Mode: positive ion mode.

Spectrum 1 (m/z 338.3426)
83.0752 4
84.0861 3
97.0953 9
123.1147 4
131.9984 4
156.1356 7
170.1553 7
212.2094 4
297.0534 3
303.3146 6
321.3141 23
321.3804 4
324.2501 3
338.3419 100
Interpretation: Ion formula C22H44NO+; adduct and structure open. This scan alone may not settle the call. RT 357 s.

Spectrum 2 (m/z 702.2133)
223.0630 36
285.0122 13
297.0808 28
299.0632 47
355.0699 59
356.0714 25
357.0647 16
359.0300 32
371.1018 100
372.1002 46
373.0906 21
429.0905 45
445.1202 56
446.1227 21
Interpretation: Likely siloxane background ion. RT 364 s.

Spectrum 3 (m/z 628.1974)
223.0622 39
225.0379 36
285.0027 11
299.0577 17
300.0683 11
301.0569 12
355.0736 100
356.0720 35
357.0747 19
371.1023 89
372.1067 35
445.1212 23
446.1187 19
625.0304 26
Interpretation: Likely siloxane background ion. This scan alone may not settle the call. RT 346 s.

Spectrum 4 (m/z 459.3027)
235.0282 7
235.0518 22
236.0551 9
253.0677 6
291.1164 36
291.3256 7
313.1106 8
333.0056 7
347.1760 100 C22H23N2O2+ loss of C8H16
348.1792 20
349.1934 11 C27H25+ loss of C3H14N2O2
403.2361 32 C26H31N2O2+ loss of C4H8
404.2435 12
459.3037 32 C30H39N2O2+ precursor
Interpretation: Ion formula probably C30H39N2O2+. This scan alone may not settle the call. RT 359 s.

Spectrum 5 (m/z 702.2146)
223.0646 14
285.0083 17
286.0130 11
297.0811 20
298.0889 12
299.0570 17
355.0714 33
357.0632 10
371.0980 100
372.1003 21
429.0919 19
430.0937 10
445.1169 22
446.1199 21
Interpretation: Likely siloxane background ion. RT 366 s.

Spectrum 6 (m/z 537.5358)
141.9661 8
280.8658 7
281.2948 41 C18H37N2+
282.2792 74 C18H36NO+
283.2510 5
283.2802 25
299.3068 75 C18H39N2O+
300.3100 7
327.3356 8 C20H43N2O+
336.8045 6
471.8063 9
489.8072 21
505.8633 5
537.5373 100 C34H69N2O2+ precursor
Interpretation: Ion formula probably C34H69N2O2+. Likely class: Fatty Acyls. RT 358 s.
Structure candidates for C34H68N2O2 [M+H]+, most likely first: N-[2-(hexadecanoylamino)ethyl]hexadecanamide, CCCCCCCCCCCCCCCC(=O)NCCNC(=O)CCCCCCCCCCCCCCC: 21% | 2-hexyl-N-[2-(2-hexyldecanoylamino)ethyl]decanamide, CCCCCCCCC(CCCCCC)C(=O)NCCNC(=O)C(CCCCCC)CCCCCCCC: 3% | other: 76%

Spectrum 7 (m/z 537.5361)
281.2961 30 C18H37N2+
282.2778 77 C18H36NO+
283.2825 19
299.3068 42 C18H39N2O+
300.3122 9
471.7997 5
489.8062 6
490.8058 3
535.3290 3
537.5359 100 C34H69N2O2+ precursor
Interpretation: [M+H]+ of C34H68N2O2; a weak lead is N-[2-(hexadecanoylamino)ethyl]hexadecanamide, CCCCCCCCCCCCCCCC(=O)NCCNC(=O)CCCCCCCCCCCCCCC or something close to it. This scan alone may not settle the call. RT 359 s.
Structure candidates for C34H68N2O2 [M+H]+, most likely first: N-[2-(hexadecanoylamino)ethyl]hexadecanamide, CCCCCCCCCCCCCCCC(=O)NCCNC(=O)CCCCCCCCCCCCCCC: 62% | other: 38%

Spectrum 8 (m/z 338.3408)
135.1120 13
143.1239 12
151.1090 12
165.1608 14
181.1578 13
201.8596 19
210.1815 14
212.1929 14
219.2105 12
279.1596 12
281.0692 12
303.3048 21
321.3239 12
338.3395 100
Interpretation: Ion formula C22H44NO+; adduct and structure open. This scan alone may not settle the call. RT 358 s.

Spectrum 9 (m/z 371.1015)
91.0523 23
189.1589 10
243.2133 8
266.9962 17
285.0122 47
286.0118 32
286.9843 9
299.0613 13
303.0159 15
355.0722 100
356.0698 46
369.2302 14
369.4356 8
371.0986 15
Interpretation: Likely siloxane background ion. RT 345 s.

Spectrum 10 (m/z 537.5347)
165.0303 9
171.0706 8
281.2946 28 C18H37N2+
282.2780 100 C18H36NO+
283.2827 21
299.3020 53 C18H39N2O+
300.3086 23
318.7937 14
336.8094 8
381.7991 9
415.8083 12
489.7979 28
507.8196 8
537.5314 87 C34H69N2O2+ precursor
Interpretation: Ion formula probably C34H69N2O2+. Likely class: Fatty Acyls. RT 357 s.
Structure candidates for C34H68N2O2 [M+H]+, most likely first: N-[2-(hexadecanoylamino)ethyl]hexadecanamide, CCCCCCCCCCCCCCCC(=O)NCCNC(=O)CCCCCCCCCCCCCCC: 21% | 2-hexyl-N-[2-(2-hexyldecanoylamino)ethyl]decanamide, CCCCCCCCC(CCCCCC)C(=O)NCCNC(=O)C(CCCCCC)CCCCCCCC: 3% | other: 76%

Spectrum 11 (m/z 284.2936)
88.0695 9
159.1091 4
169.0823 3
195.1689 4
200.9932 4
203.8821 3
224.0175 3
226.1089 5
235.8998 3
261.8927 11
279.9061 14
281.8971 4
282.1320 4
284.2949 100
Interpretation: Ion formula probably C18H38NO+. This scan alone may not settle the call. RT 332 s.

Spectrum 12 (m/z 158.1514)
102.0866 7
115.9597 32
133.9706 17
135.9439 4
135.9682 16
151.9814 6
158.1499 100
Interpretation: Likely inorganic or metal-containing ion. This scan alone may not settle the call. RT 366 s.

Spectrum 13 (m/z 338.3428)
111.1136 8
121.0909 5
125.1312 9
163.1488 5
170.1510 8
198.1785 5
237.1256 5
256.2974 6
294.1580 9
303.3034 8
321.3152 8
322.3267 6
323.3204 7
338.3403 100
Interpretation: Ion formula C22H44NO+; adduct and structure open. This scan alone may not settle the call. RT 355 s.

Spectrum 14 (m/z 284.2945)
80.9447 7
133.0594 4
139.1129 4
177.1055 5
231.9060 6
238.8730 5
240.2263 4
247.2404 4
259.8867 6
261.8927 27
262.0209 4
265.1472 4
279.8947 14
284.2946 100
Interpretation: Ion formula probably C18H38NO+. RT 331 s.

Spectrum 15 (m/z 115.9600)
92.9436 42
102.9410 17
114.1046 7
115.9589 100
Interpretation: Likely inorganic or metal-containing ion. RT 361 s.

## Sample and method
Instrument: maXis
Run type: blank
Study: DrugMetabolism
